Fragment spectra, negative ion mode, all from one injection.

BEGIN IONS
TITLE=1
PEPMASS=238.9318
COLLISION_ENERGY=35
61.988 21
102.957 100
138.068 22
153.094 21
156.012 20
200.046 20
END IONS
Reads as inorganic or metal-containing ion. This scan alone may not settle the call. Estimated probability 0.78. RT 7.5 min.

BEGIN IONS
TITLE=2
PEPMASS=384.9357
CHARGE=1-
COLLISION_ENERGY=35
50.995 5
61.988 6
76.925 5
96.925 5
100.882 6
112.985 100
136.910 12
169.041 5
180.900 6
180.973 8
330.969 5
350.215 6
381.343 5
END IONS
Reads as inorganic or metal-containing ion. Estimated probability 0.80. RT 7.5 min.

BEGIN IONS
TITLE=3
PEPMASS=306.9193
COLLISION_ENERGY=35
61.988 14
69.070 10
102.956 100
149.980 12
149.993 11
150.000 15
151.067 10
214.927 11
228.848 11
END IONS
Reads as inorganic or metal-containing ion. Estimated probability 0.80. RT 7.5 min.

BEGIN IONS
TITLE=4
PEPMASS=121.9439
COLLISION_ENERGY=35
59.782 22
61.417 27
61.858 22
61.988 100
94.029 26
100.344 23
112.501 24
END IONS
Reads as inorganic or metal-containing ion. This scan alone may not settle the call. Estimated probability 0.78. The spectrum may be mixed. RT 7.5 min.

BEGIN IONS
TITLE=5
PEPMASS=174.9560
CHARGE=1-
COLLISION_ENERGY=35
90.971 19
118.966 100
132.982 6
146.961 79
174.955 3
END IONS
Likely calcium adduct ion: CaC3H3O6-. Estimated probability 0.89. RT 7.6 min.

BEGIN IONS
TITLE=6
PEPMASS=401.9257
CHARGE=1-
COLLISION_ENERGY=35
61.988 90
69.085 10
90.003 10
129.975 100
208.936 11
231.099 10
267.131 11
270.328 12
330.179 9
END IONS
Likely salt cluster ion: C5H5NO13Na5-. Estimated probability 0.97. RT 7.5 min.

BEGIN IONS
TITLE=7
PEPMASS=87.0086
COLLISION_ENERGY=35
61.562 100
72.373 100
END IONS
The ion is C3H3O3-. May be an in-source fragment. Much of the strong signal is not assigned to this ion. RT 7.6 min.

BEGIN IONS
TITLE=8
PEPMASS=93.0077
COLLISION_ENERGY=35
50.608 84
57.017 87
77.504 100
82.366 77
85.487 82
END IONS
Reads as inorganic or metal-containing ion. This scan alone may not settle the call. Estimated probability 0.78. RT 7.5 min.

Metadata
Sample origin: Vibrio cholerae
Instrument: Thermo Fusion Orbitrap
This injection: material: bacterial cells; method: rp neg; strain: N16961 background; factor: mutanat; sample source: Bacterial origin
Data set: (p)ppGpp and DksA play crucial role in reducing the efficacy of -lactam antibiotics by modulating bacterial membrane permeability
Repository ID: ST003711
